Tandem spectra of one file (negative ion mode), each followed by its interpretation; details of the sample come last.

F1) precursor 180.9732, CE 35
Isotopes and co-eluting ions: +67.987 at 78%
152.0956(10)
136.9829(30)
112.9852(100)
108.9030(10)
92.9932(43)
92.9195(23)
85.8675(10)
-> Likely Trifluoroacetic acid, O=C(O)C(F)(F)F (C2HF3O2, [M-H+HCOONa]-). This ion alone may not settle the call. (p = 0.72). tR 4.4 min.
Annotated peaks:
- 112.9852 C2F3O2- (CHNaO2 lost)
- 136.9829 C2HF3NaO2- (CO2 lost)

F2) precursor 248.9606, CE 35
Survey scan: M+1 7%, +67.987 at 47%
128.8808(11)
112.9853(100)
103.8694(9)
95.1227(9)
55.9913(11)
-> Reads as inorganic or metal-containing ion. (p = 0.65). tR 4.4 min.

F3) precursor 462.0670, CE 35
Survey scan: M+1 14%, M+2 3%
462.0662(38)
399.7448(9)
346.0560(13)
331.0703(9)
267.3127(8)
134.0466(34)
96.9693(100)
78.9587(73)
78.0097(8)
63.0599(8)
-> Likely N(6)-(1,2-dicarboxyethyl)-AMP, O=C(O)CC(Nc1ncnc2c1ncn2C1OC(COP(=O)(O)O)C(O)C1O)C(=O)O (C14H18N5O11P, [M-H]-). Likely class: Purine nucleotides. (p = 0.89). tR 4.4 min.
Annotated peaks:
- 78.0097 C3N3-
- 78.9587 O3P- metaphosphate
- 96.9693 H2O4P- dihydrogen phosphate
- 331.0703 C12H16N2O7P-
- 346.0560 C10H13N5O7P-
- 462.0662 C14H17N5O11P- precursor
Chance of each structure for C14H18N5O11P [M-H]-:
- N(6)-(1,2-dicarboxyethyl)-AMP, O=C(O)CC(Nc1ncnc2c1ncn2C1OC(COP(=O)(O)O)C(O)C1O)C(=O)O (89%)
- other (11%)

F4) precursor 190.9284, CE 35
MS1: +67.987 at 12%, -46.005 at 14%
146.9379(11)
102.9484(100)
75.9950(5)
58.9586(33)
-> Reads as inorganic or metal-containing ion. (p = 0.80). tR 4.4 min.

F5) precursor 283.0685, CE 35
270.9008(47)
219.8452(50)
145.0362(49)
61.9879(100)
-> Best ion formula, uncertain: C10H11N4O6-. (p = 0.83). tR 4.4 min.

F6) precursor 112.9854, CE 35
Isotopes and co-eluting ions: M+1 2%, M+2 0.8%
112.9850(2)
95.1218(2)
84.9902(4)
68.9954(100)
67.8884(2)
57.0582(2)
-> [M-H]- of C2HF3O2; best candidate, uncertain: Trifluoroacetic acid, O=C(O)C(F)(F)F. (p = 0.65). tR 4.4 min.
Annotated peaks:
- 68.9954 CF3- (CO2 lost)
- 84.9902 CF3O- (CO lost)
- 112.9850 C2F3O2- precursor
Chance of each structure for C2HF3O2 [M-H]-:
- Trifluoroacetic acid, O=C(O)C(F)(F)F (65%)
- other (35%)

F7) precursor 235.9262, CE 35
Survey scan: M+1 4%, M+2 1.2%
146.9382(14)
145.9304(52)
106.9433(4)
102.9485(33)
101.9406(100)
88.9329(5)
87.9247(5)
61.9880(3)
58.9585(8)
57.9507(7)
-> Reads as inorganic or metal-containing ion. (p = 0.80). tR 4.5 min.

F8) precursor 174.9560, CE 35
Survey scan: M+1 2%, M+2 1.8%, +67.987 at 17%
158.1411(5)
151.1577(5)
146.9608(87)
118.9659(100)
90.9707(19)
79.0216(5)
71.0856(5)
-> Likely calcium adduct ion: CaC3H3O6-. (p = 0.89). tR 4.5 min.

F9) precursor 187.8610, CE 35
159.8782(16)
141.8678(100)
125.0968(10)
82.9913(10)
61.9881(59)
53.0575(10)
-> Reads as inorganic or metal-containing ion. (p = 0.80). tR 4.5 min.

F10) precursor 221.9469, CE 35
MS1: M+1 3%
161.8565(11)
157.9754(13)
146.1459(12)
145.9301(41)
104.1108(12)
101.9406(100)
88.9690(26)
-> Reads as inorganic or metal-containing ion. (p = 0.80). tR 4.5 min.

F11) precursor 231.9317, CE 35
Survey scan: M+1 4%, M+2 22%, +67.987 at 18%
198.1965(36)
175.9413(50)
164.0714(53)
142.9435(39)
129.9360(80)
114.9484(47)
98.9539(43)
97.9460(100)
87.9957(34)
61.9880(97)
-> Reads as inorganic or metal-containing ion. (p = 0.80). tR 4.5 min.

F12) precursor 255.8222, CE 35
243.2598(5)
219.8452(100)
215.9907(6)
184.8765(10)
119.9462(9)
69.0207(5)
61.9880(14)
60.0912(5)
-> Reads as inorganic or metal-containing ion. (p = 0.80). tR 4.5 min.

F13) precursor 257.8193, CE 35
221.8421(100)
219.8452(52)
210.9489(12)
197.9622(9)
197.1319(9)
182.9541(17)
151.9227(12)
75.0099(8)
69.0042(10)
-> Reads as inorganic or metal-containing ion. (p = 0.80). tR 4.5 min.

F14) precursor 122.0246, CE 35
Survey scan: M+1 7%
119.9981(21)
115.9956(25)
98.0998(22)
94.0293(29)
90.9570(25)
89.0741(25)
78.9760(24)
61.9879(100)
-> Best ion formula, uncertain: C6H4NO2-. A better scan would help confirm this. Some main peaks are unassigned, so the spectrum may be mixed. tR 4.5 min.

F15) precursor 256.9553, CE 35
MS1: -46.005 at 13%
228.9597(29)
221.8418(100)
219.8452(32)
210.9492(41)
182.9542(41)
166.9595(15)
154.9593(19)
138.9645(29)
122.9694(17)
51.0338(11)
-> Reads as inorganic or metal-containing ion. (p = 0.80). tR 4.5 min.

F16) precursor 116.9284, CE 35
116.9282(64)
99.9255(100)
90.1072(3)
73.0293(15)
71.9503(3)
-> Reads as inorganic or metal-containing ion. (p = 0.65). tR 4.5 min.

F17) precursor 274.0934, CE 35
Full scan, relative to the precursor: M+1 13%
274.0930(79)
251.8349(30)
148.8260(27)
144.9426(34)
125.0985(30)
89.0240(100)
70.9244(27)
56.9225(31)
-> Ion formula C11H16NO7-; adduct and structure open. A better scan would help confirm this. tR 4.5 min.

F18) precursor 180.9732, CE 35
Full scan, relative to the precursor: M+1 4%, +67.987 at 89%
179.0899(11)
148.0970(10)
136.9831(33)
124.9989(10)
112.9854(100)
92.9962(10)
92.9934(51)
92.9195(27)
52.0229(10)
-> Likely Trifluoroacetic acid, O=C(O)C(F)(F)F (C2HF3O2, [M-H+HCOONa]-). This ion alone may not settle the call. (p = 0.73). tR 4.5 min.
Annotated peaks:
- 112.9854 C2F3O2- (CHNaO2 lost)
- 136.9831 C2HF3NaO2- (CO2 lost)

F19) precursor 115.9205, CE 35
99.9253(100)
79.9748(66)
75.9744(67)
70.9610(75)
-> Reads as inorganic or metal-containing ion. (p = 0.65). tR 4.5 min.

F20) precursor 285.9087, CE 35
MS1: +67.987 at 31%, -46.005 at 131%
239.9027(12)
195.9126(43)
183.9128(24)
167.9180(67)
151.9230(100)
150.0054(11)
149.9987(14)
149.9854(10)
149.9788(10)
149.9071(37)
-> Reads as inorganic or metal-containing ion. (p = 0.80). tR 4.5 min.

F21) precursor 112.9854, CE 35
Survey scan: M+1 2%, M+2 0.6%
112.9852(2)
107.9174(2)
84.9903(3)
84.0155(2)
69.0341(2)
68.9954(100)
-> Likely Trifluoroacetic acid, O=C(O)C(F)(F)F (C2HF3O2, [M-H]-). Likely class: Carboxylic acids and derivatives. (p = 0.81). tR 4.5 min.
Annotated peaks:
- 68.9954 CF3- (CO2 lost)
- 112.9852 C2F3O2- precursor
Chance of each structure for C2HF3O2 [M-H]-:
- Trifluoroacetic acid, O=C(O)C(F)(F)F (81%)
- other (19%)

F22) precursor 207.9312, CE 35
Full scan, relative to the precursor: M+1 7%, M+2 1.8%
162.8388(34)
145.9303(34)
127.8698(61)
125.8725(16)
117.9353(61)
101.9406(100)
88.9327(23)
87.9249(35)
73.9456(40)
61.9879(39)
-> Reads as inorganic or metal-containing ion. (p = 0.80). tR 4.5 min.

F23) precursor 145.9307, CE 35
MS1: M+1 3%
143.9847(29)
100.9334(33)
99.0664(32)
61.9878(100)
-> Reads as inorganic or metal-containing ion. (p = 0.65). tR 4.5 min.

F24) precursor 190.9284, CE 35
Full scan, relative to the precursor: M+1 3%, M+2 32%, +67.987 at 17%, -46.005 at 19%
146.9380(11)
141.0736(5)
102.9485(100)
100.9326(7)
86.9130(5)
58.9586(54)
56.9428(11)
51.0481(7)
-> Reads as inorganic or metal-containing ion. (p = 0.80). tR 4.5 min.

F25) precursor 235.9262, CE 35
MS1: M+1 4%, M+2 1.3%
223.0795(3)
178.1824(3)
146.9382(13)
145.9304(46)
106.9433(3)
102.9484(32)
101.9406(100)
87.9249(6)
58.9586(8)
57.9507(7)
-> Reads as inorganic or metal-containing ion. (p = 0.80). tR 4.5 min.

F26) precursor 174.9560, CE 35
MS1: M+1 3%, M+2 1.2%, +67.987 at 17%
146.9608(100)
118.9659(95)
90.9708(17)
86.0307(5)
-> Likely calcium adduct ion: CaC3H3O6-. (p = 0.89). tR 4.5 min.

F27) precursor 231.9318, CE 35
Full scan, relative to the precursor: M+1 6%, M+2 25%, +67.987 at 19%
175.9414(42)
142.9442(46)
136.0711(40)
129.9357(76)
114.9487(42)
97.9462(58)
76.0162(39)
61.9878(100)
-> Reads as inorganic or metal-containing ion. (p = 0.80). tR 4.5 min.

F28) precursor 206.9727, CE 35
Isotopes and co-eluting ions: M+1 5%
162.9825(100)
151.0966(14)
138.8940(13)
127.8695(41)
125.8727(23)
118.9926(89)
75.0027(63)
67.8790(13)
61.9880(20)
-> Reads as inorganic or metal-containing ion. (p = 0.80). tR 4.5 min.

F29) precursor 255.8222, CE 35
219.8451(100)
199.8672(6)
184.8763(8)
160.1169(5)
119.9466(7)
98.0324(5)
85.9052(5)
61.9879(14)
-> Reads as inorganic or metal-containing ion. (p = 0.80). tR 4.5 min.

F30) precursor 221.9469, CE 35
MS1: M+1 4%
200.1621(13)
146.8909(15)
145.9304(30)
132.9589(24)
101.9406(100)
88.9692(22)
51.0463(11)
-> Reads as inorganic or metal-containing ion. (p = 0.80). tR 4.6 min.

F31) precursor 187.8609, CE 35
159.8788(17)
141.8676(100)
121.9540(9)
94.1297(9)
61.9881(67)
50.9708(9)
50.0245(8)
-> Reads as inorganic or metal-containing ion. A better scan would help confirm this. (p = 0.78). tR 4.6 min.

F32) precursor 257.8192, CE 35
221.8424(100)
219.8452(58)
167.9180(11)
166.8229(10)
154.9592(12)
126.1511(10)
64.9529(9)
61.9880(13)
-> Reads as inorganic or metal-containing ion. (p = 0.80). tR 4.6 min.

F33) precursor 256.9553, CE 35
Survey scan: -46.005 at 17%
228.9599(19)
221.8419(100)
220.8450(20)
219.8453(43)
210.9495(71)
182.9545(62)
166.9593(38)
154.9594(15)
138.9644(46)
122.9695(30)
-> Reads as inorganic or metal-containing ion. (p = 0.80). tR 4.6 min.

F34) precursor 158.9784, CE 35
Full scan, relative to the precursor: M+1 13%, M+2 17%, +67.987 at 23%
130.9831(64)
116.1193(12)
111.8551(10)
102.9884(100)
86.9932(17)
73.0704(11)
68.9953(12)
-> Mass differences fit CO to 130.9831. No confident formula. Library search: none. tR 4.6 min.

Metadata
Sample origin: Vibrio cholerae
Instrument: Thermo Fusion Orbitrap
Method: rp neg
Material: bacterial cells
Strain: N16961 background
This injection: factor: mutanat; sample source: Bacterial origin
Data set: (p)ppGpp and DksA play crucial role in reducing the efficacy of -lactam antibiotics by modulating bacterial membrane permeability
